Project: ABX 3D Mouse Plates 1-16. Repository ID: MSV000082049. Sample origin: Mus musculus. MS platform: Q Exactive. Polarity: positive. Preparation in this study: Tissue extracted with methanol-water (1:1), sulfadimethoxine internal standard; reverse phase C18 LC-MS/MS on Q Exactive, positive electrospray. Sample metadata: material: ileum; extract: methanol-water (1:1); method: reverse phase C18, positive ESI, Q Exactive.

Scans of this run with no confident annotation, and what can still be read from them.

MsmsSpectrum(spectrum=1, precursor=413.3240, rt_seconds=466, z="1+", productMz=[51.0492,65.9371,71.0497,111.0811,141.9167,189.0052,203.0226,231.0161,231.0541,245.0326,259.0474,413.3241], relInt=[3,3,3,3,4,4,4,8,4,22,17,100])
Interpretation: The ion is C22H46NaO5+. Another ion of the same compound would help confirm this.

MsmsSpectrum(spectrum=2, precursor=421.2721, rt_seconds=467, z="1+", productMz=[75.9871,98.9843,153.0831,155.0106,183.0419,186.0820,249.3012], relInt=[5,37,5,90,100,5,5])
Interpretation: Tentative composition C21H42O6P+. Estimated probability 0.58.
Fragment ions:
183.0419: C5H12O5P+
155.0106: C3H8O5P+
98.9843: H4O4P+

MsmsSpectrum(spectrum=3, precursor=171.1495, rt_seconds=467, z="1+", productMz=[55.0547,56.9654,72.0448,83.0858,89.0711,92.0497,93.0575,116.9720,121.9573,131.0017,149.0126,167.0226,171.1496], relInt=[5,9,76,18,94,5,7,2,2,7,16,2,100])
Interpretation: Ion C9H19N2O+, likely [M+H]+ of C9H18N2O; structure open. Estimated probability 0.88.
Fragment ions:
171.1496: C9H19N2O+ (precursor)
92.0497: C6H6N+ (loss of C3H13NO)
89.0711: C3H9N2O+ (loss of C6H10)
83.0858: C6H11+ (loss of C3H8N2O)
72.0448: C3H6NO+ (loss of C6H13N)
55.0547: C4H7+
Structure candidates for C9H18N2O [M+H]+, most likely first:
3-Cyclohexyl-1,1-dimethylurea, CN(C)C(=O)NC1CCCCC1 (0.27)
something else (0.73)
